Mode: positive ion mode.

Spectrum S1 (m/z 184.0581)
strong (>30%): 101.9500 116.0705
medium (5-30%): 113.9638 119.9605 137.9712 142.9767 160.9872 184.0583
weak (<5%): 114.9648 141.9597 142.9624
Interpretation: Likely inorganic or metal-containing ion. Estimated probability 0.80. The spectrum may be mixed. RT 17.3 min. Collision energy 30.

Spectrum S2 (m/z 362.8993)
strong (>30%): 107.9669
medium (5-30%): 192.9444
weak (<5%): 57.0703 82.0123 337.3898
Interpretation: Likely salt cluster ion: N4O12Na5+. Estimated probability 0.96. RT 17.3 min. Collision energy 30.

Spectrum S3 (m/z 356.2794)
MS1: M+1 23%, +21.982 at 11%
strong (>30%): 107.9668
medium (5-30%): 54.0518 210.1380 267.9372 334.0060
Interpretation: Best ion formula, uncertain: C20H38NO4+. Much of the strong signal is not assigned to this ion. RT 17.3 min. Collision energy 30.

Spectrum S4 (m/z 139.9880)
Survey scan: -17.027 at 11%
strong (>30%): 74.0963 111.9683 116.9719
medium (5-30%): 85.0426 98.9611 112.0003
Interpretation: Likely inorganic or metal-containing ion. This scan alone may not settle the call. Estimated probability 0.78. RT 17.3 min. Collision energy 30.

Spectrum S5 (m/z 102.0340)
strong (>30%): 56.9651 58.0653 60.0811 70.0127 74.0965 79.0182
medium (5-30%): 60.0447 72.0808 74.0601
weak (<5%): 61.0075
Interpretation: Unassigned. The spectrum may be mixed. RT 17.3 min. Collision energy 30.

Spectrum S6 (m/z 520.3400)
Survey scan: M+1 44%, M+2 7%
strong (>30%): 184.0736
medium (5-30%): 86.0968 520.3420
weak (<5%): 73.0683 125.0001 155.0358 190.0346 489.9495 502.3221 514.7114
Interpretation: Likely the lipid LPC 18:2 (C26H50NO7P, [M+H]+). Estimated probability 0.83. RT 17.3 min. Collision energy 30.
Peaks: 520.3420: C26H51NO7P+ precursor; 184.0736: C5H15NO4P+; 125.0001: C2H6O4P+; 86.0968: C5H12N+

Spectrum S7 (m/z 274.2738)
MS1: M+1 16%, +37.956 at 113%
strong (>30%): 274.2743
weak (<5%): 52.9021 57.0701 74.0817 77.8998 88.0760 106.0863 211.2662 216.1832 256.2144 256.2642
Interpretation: [M+H]+ of C16H35NO2; a weak lead is Lauryldiethanolamine, CCCCCCCCCCCCN(CCO)CCO or something close to it. Estimated probability 0.61. RT 17.3 min. Collision energy 30.
Chance of each structure: Lauryldiethanolamine, CCCCCCCCCCCCN(CCO)CCO as [M+H]+, p=0.61; Palmitic acid, CCCCCCCCCCCCCCCC(=O)O as [M+NH4]+, p=0.14; other, p=0.25
Peaks: 274.2743: C16H36NO2+ precursor; 256.2642: C16H34NO+ (H2O lost); 106.0863: C4H12NO2+ (C12H24 lost); 88.0760: C4H10NO+ (C12H26O lost); 57.0701: C4H9+

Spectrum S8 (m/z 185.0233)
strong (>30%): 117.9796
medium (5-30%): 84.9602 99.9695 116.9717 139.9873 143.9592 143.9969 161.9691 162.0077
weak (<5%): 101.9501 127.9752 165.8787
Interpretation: Likely inorganic or metal-containing ion. Estimated probability 0.80. The spectrum may be mixed. RT 17.4 min. Collision energy 30.

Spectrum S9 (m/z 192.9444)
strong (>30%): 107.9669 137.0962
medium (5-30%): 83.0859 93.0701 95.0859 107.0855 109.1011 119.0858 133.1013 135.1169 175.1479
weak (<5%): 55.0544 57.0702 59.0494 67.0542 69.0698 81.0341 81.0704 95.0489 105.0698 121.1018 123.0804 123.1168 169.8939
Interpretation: Unknown. The spectrum may be mixed. RT 17.4 min. Collision energy 30.

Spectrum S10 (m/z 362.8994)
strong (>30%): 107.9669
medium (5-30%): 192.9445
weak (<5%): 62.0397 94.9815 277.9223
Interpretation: Likely salt cluster ion: N4O12Na5+. Estimated probability 0.97. RT 17.4 min. Collision energy 30.

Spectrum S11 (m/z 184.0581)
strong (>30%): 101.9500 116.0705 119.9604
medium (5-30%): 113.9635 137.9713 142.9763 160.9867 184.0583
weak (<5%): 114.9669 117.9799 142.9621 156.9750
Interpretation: Likely inorganic or metal-containing ion. Estimated probability 0.80. The spectrum may be mixed. RT 17.4 min. Collision energy 30.

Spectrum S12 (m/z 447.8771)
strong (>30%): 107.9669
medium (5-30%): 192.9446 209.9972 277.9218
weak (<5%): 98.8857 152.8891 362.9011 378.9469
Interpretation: Likely salt cluster ion: N5O15Na6+. Estimated probability 0.84. RT 17.4 min. Collision energy 30.

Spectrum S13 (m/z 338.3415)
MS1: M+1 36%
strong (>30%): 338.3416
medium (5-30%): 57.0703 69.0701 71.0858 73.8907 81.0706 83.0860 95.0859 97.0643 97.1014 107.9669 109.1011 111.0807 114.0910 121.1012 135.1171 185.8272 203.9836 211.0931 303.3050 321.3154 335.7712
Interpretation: Tentatively the lipid FA 22:1 amide (C22H43NO, [M+H]+). Estimated probability 0.58. RT 17.4 min. Collision energy 30.
Peaks: 338.3416: C22H44NO+ precursor; 321.3154: C22H41O+ (NH3 lost); 303.3050: C22H39+ (H2O + NH3 lost); 135.1171: C10H15+; 121.1012: C9H13+; 114.0910: C6H12NO+; 111.0807: C7H11O+; 109.1011: C8H13+; 97.1014: C7H13+; 97.0643: C6H9O+; 95.0859: C7H11+; 83.0860: C6H11+; 81.0706: C6H9+; 71.0858: C5H11+; 69.0701: C5H9+; 57.0703: C4H9+

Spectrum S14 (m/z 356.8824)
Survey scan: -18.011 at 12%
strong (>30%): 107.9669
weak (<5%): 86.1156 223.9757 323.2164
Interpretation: Likely inorganic or metal-containing ion. Estimated probability 0.65. RT 17.4 min. Collision energy 30.

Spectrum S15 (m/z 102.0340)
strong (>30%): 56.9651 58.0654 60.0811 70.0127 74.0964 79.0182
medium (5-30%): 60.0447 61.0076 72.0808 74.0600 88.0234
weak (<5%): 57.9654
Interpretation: Unknown. The spectrum may be mixed. RT 17.4 min. Collision energy 30.

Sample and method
Acquired on: Thermo Q Exactive Orbitrap
Run type: pooled QC
Run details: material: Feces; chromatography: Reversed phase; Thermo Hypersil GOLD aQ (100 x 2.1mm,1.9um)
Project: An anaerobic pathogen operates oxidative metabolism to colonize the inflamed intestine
